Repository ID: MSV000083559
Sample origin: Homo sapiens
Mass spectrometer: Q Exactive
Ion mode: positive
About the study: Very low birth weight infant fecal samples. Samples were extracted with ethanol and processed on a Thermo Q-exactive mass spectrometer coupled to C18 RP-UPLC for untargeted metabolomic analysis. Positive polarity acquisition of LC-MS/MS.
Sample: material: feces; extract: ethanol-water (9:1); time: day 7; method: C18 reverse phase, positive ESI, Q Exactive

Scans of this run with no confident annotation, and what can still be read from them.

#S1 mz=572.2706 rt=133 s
- MAJOR (>20%): 167.0704 [C9H11O3+], 193.0860 [C11H13O3+]
- MINOR (<20%): 163.0755 [C10H11O2+], 405.1909 [C22H29O7+], 355.1544, 181.0860 [C10H13O3+], 168.0738, 387.1805, 161.0598 [C10H9O2+], 233.1173 [C14H17O3+], 179.0704 [C10H11O3+], 151.0756 [C9H11O2+], 177.0912, 131.0492, 237.1121, 406.1949, 107.0492, 194.0895, 187.0753, 181.0501, 356.1579, 219.1015, 137.0598, 323.1271, 201.0910, 145.0650
Interpretation: [M+NH4]+ of C27H38O12; a weak lead is Ssioriside, COc1cc(CC(CO)C(COC2OCC(O)C(O)C2O)Cc2cc(OC)c(O)c(OC)c2)cc(OC)c1O or something close to it. Likely class: Lignan glycosides. Confidence 0.69.
Candidates for C27H38O12 [M+NH4]+, with the chance of each: 0.69 Ssioriside, COc1cc(CC(CO)C(COC2OCC(O)C(O)C2O)Cc2cc(OC)c(O)c(OC)c2)cc(OC)c1O; 0.31 other

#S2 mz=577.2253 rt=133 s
- MAJOR (>20%): 577.2263 [C27H38NaO12+ precursor], 151.0391 [C8H7O3+], 316.0603
- MINOR (<20%): 89.0599 [C4H9O2+], 286.0488 [C15H10O6+•], 133.0859 [C6H13O3+], 259.0463 [C10H11O8+], 267.1570 [C13H24NaO4+], 261.0410 [C13H9O6+], 304.0593 [C15H12O7+•], 85.0285 [C4H5O2+], 243.0844 [C9H16NaO6+], 317.0689, 87.0443 [C4H7O2+], 169.0497 [C8H9O4+], 315.0737, 103.0753 [C5H11O2+], 163.1123 [C11H15O+], 59.0497 [C3H7O+], 167.0703 [C9H11O3+], 293.1371, 245.1380 [C12H21O5+], 189.0527 [C9H10NaO3+], 242.0246, 99.0438 [C5H7O2+], 445.1837 [C22H30NaO8+], 125.0596 [C7H9O2+], 152.0427, 307.1139 [C14H20NaO6+], 313.0910, 315.1149, 95.0493, 107.0857, 285.1300, 299.0558, 198.0336
Interpretation: Likely formula C27H38O12 ([M+Na]+, ion C27H38NaO12+). This scan alone may not settle the call. Confidence 0.92.
Candidates for C27H38O12 [M+Na]+, with the chance of each: 0.34 Ssioriside, COc1cc(CC(CO)C(COC2OCC(O)C(O)C2O)Cc2cc(OC)c(O)c(OC)c2)cc(OC)c1O; 0.66 other

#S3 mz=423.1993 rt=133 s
- MAJOR (>20%): 167.0704 [C9H11O3+], 193.0860 [C11H13O3+]
- MINOR (<20%): 163.0754 [C10H11O2+], 423.1988 [C22H31O8+ precursor], 168.0737, 161.0598 [C10H9O2+], 131.0491 [C9H7O+], 181.0860 [C10H13O3+], 107.0492 [C7H7O+], 151.0755, 233.1175, 133.0648, 179.0703, 187.0755, 194.0891, 237.1120, 219.1016, 137.0596, 177.0910, 89.0597, 145.0647, 147.0441, 355.1535, 140.0685, 175.0751
Interpretation: [M+H]+ of C22H30O8; best candidate, uncertain: 5,5'-Dimethoxysecoisolariciresinol, COc1cc(CC(CO)C(CO)Cc2cc(OC)c(O)c(OC)c2)cc(OC)c1O. Likely class: Dibenzylbutane lignans. Confidence 0.56.
Candidates for C22H30O8 [M+H]+, with the chance of each: 0.56 5,5'-Dimethoxysecoisolariciresinol, COc1cc(CC(CO)C(CO)Cc2cc(OC)c(O)c(OC)c2)cc(OC)c1O; 0.04 COc1cc(CC(O)C(O)CC(O)CCc2cc(OC)c(O)c(OC)c2)ccc1O; 0.40 other

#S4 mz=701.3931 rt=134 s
- MAJOR (>20%): 701.3948 [C30H62NaO16+ precursor], 89.0597 [C4H9O2+ (*CCOCCO)]
- MINOR (<20%): 181.0496 [C9H9O4+], 145.0860 [C7H13O3+], 137.0601 [C8H9O2+], 167.0718, 645.2686, 269.6976, 133.0857 [C6H13O3+ (*CCOCCOCCO)], 232.1174, 233.9388, 205.0467, 301.0975
Interpretation: [M+Na]+ of C30H62O16, probably HO-PEG15-OH, OCCOCCOCCOCCOCCOCCOCCOCCOCCOCCOCCOCCOCCOCCOCCO. Another ion of the same compound would help confirm this. Confidence 0.77.

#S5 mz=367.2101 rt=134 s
- MAJOR (>20%): 367.2096 [C18H32NaO6+ precursor]
- MINOR (<20%): 349.1995 [C18H30NaO5+ (loss of H2O)], 99.0441 [C5H7O2+], 109.0649 [C7H9O+], 95.0492 [C6H7O+], 89.0598 [C4H9O2+], 251.0887 [C11H16NaO5+], 349.1615, 165.0910 [C10H13O2+], 84.0446, 309.1301 [C14H22NaO6+ (loss of C4H10)], 211.0945 [C9H16NaO4+], 93.0700 [C7H9+], 125.0961 [C8H13O+], 309.1660 [C15H26NaO5+ (loss of C3H6O)], 153.0912 [C9H13O2+], 183.1017 [C10H15O3+], 251.1256 [C12H20NaO4+], 149.0960 [C10H13O+], 81.0701 [C6H9+], 123.0806 [C8H11O+], 350.2027, 135.0802 [C9H11O+], 85.0650 [C5H9O+], 99.0804 [C6H11O+], 71.0494 [C4H7O+], 133.1014 [C10H13+], 97.0652 [C6H9O+], 331.1898, 83.0494 [C5H7O+], 133.0859 [C6H13O3+], 137.0959 [C9H13O+], 111.0804 [C7H11O+], 119.0857 [C9H11+], 101.0599 [C5H9O2+], 181.0856 [C10H13O3+]
Interpretation: Likely formula C18H32O6 ([M+Na]+, ion C18H32NaO6+). Confidence 0.75.

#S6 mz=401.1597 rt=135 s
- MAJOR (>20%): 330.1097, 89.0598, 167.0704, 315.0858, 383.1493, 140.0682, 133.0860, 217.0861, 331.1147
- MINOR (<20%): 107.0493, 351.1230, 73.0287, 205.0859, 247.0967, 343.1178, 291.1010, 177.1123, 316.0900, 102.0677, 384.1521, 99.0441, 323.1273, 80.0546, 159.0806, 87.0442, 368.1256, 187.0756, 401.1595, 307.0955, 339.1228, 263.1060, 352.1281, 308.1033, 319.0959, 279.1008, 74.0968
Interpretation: Reads as calcium adduct ion (CaC16H29N2O7+). Confidence 0.58.

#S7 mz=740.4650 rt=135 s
- MAJOR (>20%): 89.0598 [C4H9O2+ (*CCOCCO)], 133.0860 [C6H13O3+ (*CCOCCOCCO)]
- MINOR (<20%): 87.0442 [C4H7O2+], 177.1122 [C8H17O4+ (*CCOCCOCCOCCO)], 131.0704 [C6H11O3+], 447.3471, 90.0631, 134.0894, 73.0651, 175.0965, 221.1383, 117.0912
Interpretation: [M+NH4]+ of C32H66O17, probably HO-PEG16-OH, OCCOCCOCCOCCOCCOCCOCCOCCOCCOCCOCCOCCOCCOCCOCCOCCO. Likely class: Organooxygen compounds. Confidence 0.84.
Candidates for C32H66O17 [M+NH4]+, with the chance of each: 0.84 HO-PEG16-OH, OCCOCCOCCOCCOCCOCCOCCOCCOCCOCCOCCOCCOCCOCCOCCOCCO; 0.16 other

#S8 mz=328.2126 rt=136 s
- MAJOR (>20%): 99.0441 [C5H7O2+], 109.0648 [C7H9O+], 123.0804 [C8H11O+], 125.0961 [C8H13O+], 183.1018 [C10H15O3+], 95.0492 [C6H7O+], 107.0856 [C8H11+], 89.0598, 163.1120 [C11H15O+], 95.0855 [C7H11+], 135.0803 [C9H11O+], 181.1224 [C11H17O2+], 149.0961 [C10H13O+], 125.0595 [C7H9O2+], 85.0649 [C5H9O+], 97.0648 [C6H9O+], 153.0912 [C9H13O2+], 93.0700 [C7H9+], 71.0495 [C4H7O+], 245.0474, 205.1226, 121.1013, 81.0700 [C6H9+], 293.1746 [C17H25O4+ (loss of H2O + NH3)], 291.1949, 111.0806 [C7H11O+], 165.0912 [C10H13O2+], 265.1438 [C15H21O4+ (loss of C2H9NO)], 137.0962 [C9H13O+], 109.1013 [C8H13+], 167.1069 [C10H15O2+], 127.0754 [C7H11O2+], 311.0934, 328.2153 [C17H30NO5+ precursor], 119.0856 [C9H11+], 137.0597 [C8H9O2+]
Interpretation: Likely formula C17H26O5 ([M+NH4]+, ion C17H30NO5+). Confidence 0.78.

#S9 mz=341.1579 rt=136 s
- MAJOR (>20%): 341.1574 [C15H26NaO7+ precursor]
- MINOR (<20%): 267.1562 [C13H24NaO4+ (loss of C2H2O3)], 99.0441 [C5H7O2+], 111.0805 [C7H11O+], 109.0648 [C7H9O+], 97.0647 [C6H9O+], 123.0804 [C8H11O+], 139.0750 [C8H11O2+], 95.0492 [C6H7O+], 153.0910 [C9H13O2+], 125.0961 [C8H13O+], 305.1743, 149.0965 [C10H13O+], 95.0857 [C7H11+], 135.0808 [C9H11O+], 107.0856 [C8H11+], 93.0698 [C7H9+], 323.1849, 183.1014 [C10H15O3+], 165.0912 [C10H13O2+], 151.0755 [C9H11O2+], 101.0599 [C5H9O2+], 83.0493 [C5H7O+], 141.0907 [C8H13O2+], 127.0753 [C7H11O2+], 121.0648 [C8H9O+], 125.0598 [C7H9O2+], 137.0960 [C9H13O+], 81.0701 [C6H9+], 305.1383, 163.1118 [C11H15O+], 85.0649 [C5H9O+], 74.0967, 119.0857 [C9H11+], 177.0912 [C11H13O2+], 71.0495 [C4H7O+]
Interpretation: Tentative composition C15H26NaO7+. Another ion of the same compound would help confirm this. Confidence 0.85.

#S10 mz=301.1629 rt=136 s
- MAJOR (>20%): 267.1589, 209.1174 [C12H17O3+ (loss of C3H8O3)], 183.1017 [C10H15O3+], 99.0441 [C5H7O2+], 167.1068 [C10H15O2+], 249.1486, 121.1012, 163.1119 [C11H15O+], 245.1384 [C12H21O5+ (loss of C3H4O)]
- MINOR (<20%): 101.0598 [C5H9O2+], 139.1118 [C9H15O+], 301.1637 [C15H25O6+ precursor], 149.0962 [C10H13O+], 165.0912 [C10H13O2+], 191.1067 [C12H15O2+], 123.0805 [C8H11O+], 93.0700 [C7H9+], 107.0856 [C8H11+], 265.1434 [C15H21O4+ (loss of 2 H2O)], 145.1013 [C11H13+], 135.1168 [C10H15+], 125.0598 [C7H9O2+], 95.0856 [C7H11+], 81.0701 [C6H9+], 185.1177 [C10H17O3+], 231.1381, 97.0649 [C6H9O+], 227.1285 [C12H19O4+ (loss of C3H6O2)], 139.0754 [C8H11O2+], 247.1329 [C15H19O3+ (loss of 3 H2O)], 127.0754 [C7H11O2+], 119.0856 [C9H11+], 111.0805 [C7H11O+], 109.0649 [C7H9O+], 189.1273 [C13H17O+], 181.1223 [C11H17O2+]
Interpretation: The ion is C15H25O6+. Confidence 0.93.

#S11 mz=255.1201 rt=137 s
- MAJOR (>20%): 255.1205 [C11H20NaO5+ precursor]
- MINOR (<20%): 237.1124, 239.1283, 219.1383, 109.0650 [C7H9O+], 99.0441 [C5H7O2+], 221.1172, 177.0911 [C11H13O2+ (loss of H7NaO3)], 107.0857 [C8H11+], 195.1017 [C11H15O3+ (loss of H5NaO2)], 71.0495 [C4H7O+], 161.0962 [C11H13O+ (loss of H7NaO4)], 95.0856 [C7H11+], 219.1027, 133.1011 [C10H13+], 149.0963 [C10H13O+], 81.0702 [C6H9+], 191.1071, 125.0961 [C8H13O+], 119.0858 [C9H11+], 93.0699 [C7H9+], 123.0806 [C8H11O+], 95.0493 [C6H7O+], 237.1493, 97.0649 [C6H9O+], 169.0863 [C9H13O3+ (loss of C2H7NaO2)], 85.0650 [C5H9O+], 135.0802 [C9H11O+], 113.0597 [C6H9O2+], 139.0753 [C8H11O2+], 179.1069 [C11H15O2+ (loss of H5NaO3)], 177.1269, 125.0598 [C7H9O2+], 193.1224, 175.1117, 89.0598 [C4H9O2+]
Interpretation: Likely formula C11H20O5 ([M+Na]+, ion C11H20NaO5+). Another ion of the same compound would help confirm this. Confidence 0.91.

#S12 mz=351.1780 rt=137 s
- MAJOR (>20%): 351.1776 [C17H28NaO6+ precursor]
- MINOR (<20%): 99.0441 [C5H7O2+], 59.0497 [C3H7O+], 125.0961 [C8H13O+], 183.1017 [C10H15O3+], 333.2061, 293.1739, 101.0598 [C5H9O2+], 109.0649 [C7H9O+], 251.1248 [C12H20NaO4+], 123.0804 [C8H11O+], 95.0491 [C6H7O+], 333.1675 [C17H26NaO5+ (loss of H2O)], 135.0803 [C9H11O+], 209.1177 [C12H17O3+], 81.0701 [C6H9+], 95.0857 [C7H11+], 107.0854 [C8H11+], 149.0961 [C10H13O+], 153.0909 [C9H13O2+], 93.0698 [C7H9+], 167.1067 [C10H15O2+], 111.0806 [C7H11O+], 125.0600 [C7H9O2+], 195.1017 [C11H15O3+], 165.0916 [C10H13O2+], 145.1011 [C11H13+], 97.0651 [C6H9O+], 85.0649 [C5H9O+], 127.0757 [C7H11O2+], 167.0693, 205.1220 [C13H17O2+], 119.0854 [C9H11+], 109.1012 [C8H13+], 147.1170 [C11H15+], 71.0495 [C4H7O+]
Interpretation: Tentative composition C17H28NaO6+. This scan alone may not settle the call. Confidence 0.76.

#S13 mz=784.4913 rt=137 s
- MAJOR (>20%): 89.0598 [C4H9O2+ (*CCOCCO)], 133.0860 [C6H13O3+ (*CCOCCOCCO)], 87.0442 [C4H7O2+]
- MINOR (<20%): 177.1121 [C8H17O4+ (*CCOCCOCCOCCO)], 447.3472, 131.0704 [C6H11O3+], 134.0895, 90.0631, 73.0651, 175.0966, 117.0912
Interpretation: [M+NH4]+ of C34H70O18, probably HO-PEG17-OH, OCCOCCOCCOCCOCCOCCOCCOCCOCCOCCOCCOCCOCCOCCOCCOCCOCCO. Likely class: Organooxygen compounds. Confidence 0.87.
Candidates for C34H70O18 [M+NH4]+, with the chance of each: 0.87 HO-PEG17-OH, OCCOCCOCCOCCOCCOCCOCCOCCOCCOCCOCCOCCOCCOCCOCCOCCOCCO; 0.13 other

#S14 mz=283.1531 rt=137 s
- MAJOR (>20%): 99.0441 [C5H7O2+], 107.0492 [C7H7O+], 71.0495 [C4H7O+], 283.1517 [C15H23O5+ precursor], 108.0525, 261.0418, 183.1017 [C10H15O3+], 133.0648 [C9H9O+]
- MINOR (<20%): 165.0911 [C10H13O2+], 134.0681, 147.0805 [C10H11O+], 207.1017 [C12H15O3+ (loss of C3H8O2)], 188.1152, 125.0598 [C7H9O2+], 97.0649 [C6H9O+], 137.0961 [C9H13O+], 148.0839, 135.0804 [C9H11O+], 187.1119 [C13H15O+ (loss of C2H8O4)], 265.1428 [C15H21O4+ (loss of H2O)], 123.0805 [C8H11O+], 161.0964 [C11H13O+], 95.0855 [C7H11+], 93.0700 [C7H9+], 101.0597 [C5H9O2+], 89.0598 [C4H9O2+], 109.0648 [C7H9O+], 107.0856 [C8H11+], 139.0753 [C8H11O2+], 247.1330 [C15H19O3+ (loss of 2 H2O)], 100.0476, 95.0492 [C6H7O+], 162.0997, 205.1226 [C13H17O2+ (loss of C2H6O3)], 149.0964 [C10H13O+], 119.0856 [C9H11+]
Interpretation: Tentative composition C15H23O5+. This scan alone may not settle the call. Confidence 0.63.
Candidates for C15H22O5 [M+H]+, with the chance of each: 0.25 artemisinin, CC1CCC2C(C)C(=O)OC3OC4(C)CCC1C32OO4; 0.03 Carabrolactone A, CC1C(=O)OC2CC3(C)OC3CC(O)C3(C)OC3CC21; 0.03 CC1CCC2C(C)C(=O)OC23C2OOC(C)(CCC13)O2; 0.69 other

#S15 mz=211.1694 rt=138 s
- MAJOR (>20%): 109.1013 [C8H13+], 135.1169 [C10H15+ (loss of C3H8O2)], 95.0856 [C7H11+], 175.1482 [C13H19+ (loss of 2 H2O)], 119.0856, 133.1012 [C10H13+ (loss of C3H10O2)], 193.1587 [C13H21O+ (loss of H2O)], 107.0856 [C8H11+], 137.0961 [C9H13O+ (loss of C4H10O)]
- MINOR (<20%): 81.0701 [C6H9+], 109.0649 [C7H9O+], 123.0805 [C8H11O+ (loss of C5H12O)], 151.1482 [C11H19+ (loss of C2H4O2)], 149.0600, 93.0700 [C7H9+], 99.0441 [C5H7O2+], 121.1013, 151.1119 [C10H15O+ (loss of C3H8O)], 83.0494 [C5H7O+], 69.0702 [C5H9+], 153.0912 [C9H13O2+ (loss of C4H10)], 123.1168 [C9H15+ (loss of C4H8O2)], 136.1203, 150.0632, 110.1046, 67.0546 [C5H7+], 193.1221, 71.0495 [C4H7O+], 105.0701 [C8H9+], 83.0857 [C6H11+], 95.0491 [C6H7O+], 149.1327 [C11H17+ (loss of C2H6O2)], 105.0335, 121.0649, 135.0808, 147.1170 [C11H15+ (loss of C2H8O2)]
Interpretation: Likely formula C13H22O2 ([M+H]+, ion C13H23O2+). Confidence 0.82.
